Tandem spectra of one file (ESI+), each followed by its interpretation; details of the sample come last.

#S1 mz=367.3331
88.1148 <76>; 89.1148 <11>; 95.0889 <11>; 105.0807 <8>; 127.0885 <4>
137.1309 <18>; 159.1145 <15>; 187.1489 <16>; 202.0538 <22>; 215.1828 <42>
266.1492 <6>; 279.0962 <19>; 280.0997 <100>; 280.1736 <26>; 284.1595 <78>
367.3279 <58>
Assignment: Tentative composition C27H43+. A better scan would help confirm this. Eluted at 5.3 min.

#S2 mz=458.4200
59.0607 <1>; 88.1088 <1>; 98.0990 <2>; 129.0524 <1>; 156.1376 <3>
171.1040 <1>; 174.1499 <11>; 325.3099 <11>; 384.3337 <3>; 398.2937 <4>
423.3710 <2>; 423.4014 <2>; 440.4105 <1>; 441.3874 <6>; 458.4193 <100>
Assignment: Tentative composition C27H56NO4+. Eluted at 5.0 min.
Peak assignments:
  156.1376: C9H18NO+
  174.1499: C9H20NO2+
  325.3099: C21H41O2+
  440.4105: C27H54NO3+ (H2O lost)
  458.4193: C27H56NO4+ precursor

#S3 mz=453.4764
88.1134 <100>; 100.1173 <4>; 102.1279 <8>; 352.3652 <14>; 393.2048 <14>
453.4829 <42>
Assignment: Tentative composition C29H61N2O+. A better scan would help confirm this. Eluted at 5.1 min.
Peak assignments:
  88.1134: C5H14N+
  102.1279: C6H16N+
  453.4829: C29H61N2O+ precursor

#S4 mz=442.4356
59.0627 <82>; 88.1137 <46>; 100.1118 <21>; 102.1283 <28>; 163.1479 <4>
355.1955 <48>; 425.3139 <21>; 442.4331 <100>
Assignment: Low-mass fragments fit 163.1479 C12H19+, 102.1283 C6H16N+, 100.1118 C6H14N+. Formula: undetermined. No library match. Eluted at 5.2 min.

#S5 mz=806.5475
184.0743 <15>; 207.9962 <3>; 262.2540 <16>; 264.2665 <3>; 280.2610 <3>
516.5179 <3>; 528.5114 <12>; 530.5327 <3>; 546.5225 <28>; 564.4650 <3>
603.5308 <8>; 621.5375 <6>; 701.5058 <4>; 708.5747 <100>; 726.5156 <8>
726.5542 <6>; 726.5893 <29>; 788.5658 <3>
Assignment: The ion is C42H80NO11S+. Eluted at 5.0 min.
Peak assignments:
  184.0743: C9H12O4+•
  262.2540: C18H32N+
  546.5225: C36H68NO2+
  726.5893: C42H80NO8+ (SO3 lost)

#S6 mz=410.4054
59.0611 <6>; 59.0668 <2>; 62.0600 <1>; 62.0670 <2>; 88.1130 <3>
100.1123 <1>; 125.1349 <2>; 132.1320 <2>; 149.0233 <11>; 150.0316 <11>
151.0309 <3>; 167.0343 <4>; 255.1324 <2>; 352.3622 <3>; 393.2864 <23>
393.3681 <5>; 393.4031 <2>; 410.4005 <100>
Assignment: Low-mass fragments fit 100.1123 C6H14N+, 88.1130 C5H14N+, 59.0611 C2H7N2+. Formula: undetermined. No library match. Eluted at 5.2 min.

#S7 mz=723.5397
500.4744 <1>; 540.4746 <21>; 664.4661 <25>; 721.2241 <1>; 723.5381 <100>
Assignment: A weak lead: SM 34:2;O2, C39H77N2O6P, [M+Na]+. Eluted at 5.2 min.
Peak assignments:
  664.4661: C36H68NNaO6P+ (C3H9N lost)
  723.5381: C39H77N2NaO6P+ precursor

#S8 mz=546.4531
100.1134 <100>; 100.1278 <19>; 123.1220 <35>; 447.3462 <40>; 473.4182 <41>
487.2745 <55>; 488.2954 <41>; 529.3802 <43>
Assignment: Tentative composition C34H60NO4+. A better scan would help confirm this. Eluted at 5.4 min.

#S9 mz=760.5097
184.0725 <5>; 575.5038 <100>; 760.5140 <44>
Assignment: Tentative composition C40H75NO10P+. Class: Glycerophospholipids. Eluted at 5.1 min.
Peak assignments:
  184.0725: C5H15NO4P+
  575.5038: C37H67O4+
  760.5140: C40H75NO10P+ precursor

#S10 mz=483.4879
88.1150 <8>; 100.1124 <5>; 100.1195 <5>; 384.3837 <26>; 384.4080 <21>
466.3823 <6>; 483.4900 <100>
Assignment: Low-mass fragments fit 100.1124 C6H14N+. Candidate ion formulas, none certain: C30H63N2O2+ (score 0.31, explains 62%). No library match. Eluted at 5.2 min.

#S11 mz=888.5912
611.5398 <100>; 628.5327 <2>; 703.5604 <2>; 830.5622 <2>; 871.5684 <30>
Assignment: C47H87NO12P+; most likely C47H83O12P as [M+NH4]+. No structure assigned. Class: Glycerophospholipids. Eluted at 5.4 min.
Peak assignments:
  611.5398: C41H71O3+
  871.5684: C47H84O12P+ (NH3 lost)

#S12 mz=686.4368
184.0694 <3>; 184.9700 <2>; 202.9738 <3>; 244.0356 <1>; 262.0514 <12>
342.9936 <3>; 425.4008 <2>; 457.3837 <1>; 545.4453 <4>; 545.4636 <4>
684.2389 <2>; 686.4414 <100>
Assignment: A weak lead: PS O-30:4, C36H64NO9P, [M+H]+. Eluted at 5.3 min.
Peak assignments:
  202.9738: C6H4O6P+
  244.0356: C9H11NO5P+
  425.4008: C27H53O3+
  686.4414: C36H65NO9P+ precursor

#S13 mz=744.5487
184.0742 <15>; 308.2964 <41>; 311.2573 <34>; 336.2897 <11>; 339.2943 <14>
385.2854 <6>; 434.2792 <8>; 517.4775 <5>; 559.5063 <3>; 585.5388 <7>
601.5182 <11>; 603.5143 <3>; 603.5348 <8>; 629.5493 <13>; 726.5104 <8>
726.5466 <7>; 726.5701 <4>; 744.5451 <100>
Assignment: Neutral losses: C2H8NO4P to 603.5348. Candidate ion formulas, none certain: C41H79NO8P+ (score 0.20, explains 92%). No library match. Eluted at 5.4 min.

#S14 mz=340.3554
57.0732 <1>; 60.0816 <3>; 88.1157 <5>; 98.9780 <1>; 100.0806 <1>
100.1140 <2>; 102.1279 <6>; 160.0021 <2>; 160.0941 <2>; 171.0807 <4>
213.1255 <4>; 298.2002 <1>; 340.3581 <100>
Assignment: Low-mass fragments fit 102.1279 C6H16N+, 60.0816 C3H10N+. Formula: undetermined. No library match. Eluted at 5.2 min.

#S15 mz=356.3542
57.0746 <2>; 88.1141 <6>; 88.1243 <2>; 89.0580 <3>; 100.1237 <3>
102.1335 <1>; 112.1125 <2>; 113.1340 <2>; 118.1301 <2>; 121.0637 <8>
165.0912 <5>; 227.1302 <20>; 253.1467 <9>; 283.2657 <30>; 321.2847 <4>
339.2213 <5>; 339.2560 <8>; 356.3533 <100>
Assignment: Tentative composition C22H46NO2+. A better scan would help confirm this. Eluted at 5.1 min.

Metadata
Run details: run type: pooled QC
Project: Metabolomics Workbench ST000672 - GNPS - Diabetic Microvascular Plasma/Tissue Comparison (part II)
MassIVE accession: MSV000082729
